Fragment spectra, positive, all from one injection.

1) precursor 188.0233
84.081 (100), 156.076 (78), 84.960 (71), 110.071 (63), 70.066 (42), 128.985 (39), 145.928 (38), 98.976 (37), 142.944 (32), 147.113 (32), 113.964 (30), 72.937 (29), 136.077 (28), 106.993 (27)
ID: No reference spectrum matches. Formula: undetermined. Retention 39 s.

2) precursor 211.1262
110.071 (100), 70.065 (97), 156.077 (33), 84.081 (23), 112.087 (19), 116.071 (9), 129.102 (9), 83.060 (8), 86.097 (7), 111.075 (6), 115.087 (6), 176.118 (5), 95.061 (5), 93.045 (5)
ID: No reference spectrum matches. Formula: undetermined. Low-mass fragments fit 95.061 C5H7N2+, 86.097 C5H12N+, 84.081 C5H10N+, 83.060 C4H7N2+, 70.065 C4H8N+. Possible markers: 84.081 (lysine or pipecolate immonium), 70.065 (proline immonium). Retention 40 s.

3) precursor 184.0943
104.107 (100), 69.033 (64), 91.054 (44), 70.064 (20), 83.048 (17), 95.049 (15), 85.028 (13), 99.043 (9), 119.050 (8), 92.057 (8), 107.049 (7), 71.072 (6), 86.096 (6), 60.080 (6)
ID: Ion formula probably C7H15NNaO3+. Another ion of the same compound would help confirm this. Retention 45 s.
Fragment ions: m/z 107.049 C7H7O+ (H8NNaO2 lost); m/z 104.107 C5H14NO+ (C2HNaO2 lost); m/z 99.043 C5H7O2+ (C2H8NNaO lost); m/z 95.049 C6H7O+ (CH8NNaO2 lost); m/z 91.054 C7H7+ (H8NNaO3 lost); m/z 86.096 C5H12N+ (C2H3NaO3 lost); m/z 85.028 C4H5O2+ (C3H10NNaO lost); m/z 83.048 C5H7O+ (C2H8NNaO2 lost); m/z 69.033 C4H5O+ (C3H10NNaO2 lost); m/z 60.080 C3H10N+ (C4H5NaO3 lost)

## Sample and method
Species: Penicillium solitum
MS platform: impact
Strain: 12
Treatment: monoculture (no partner)
Medium: cheese curd agar
Title: Fungi IKproject pooledbiologicalreplicates MS2
Keywords: fungi
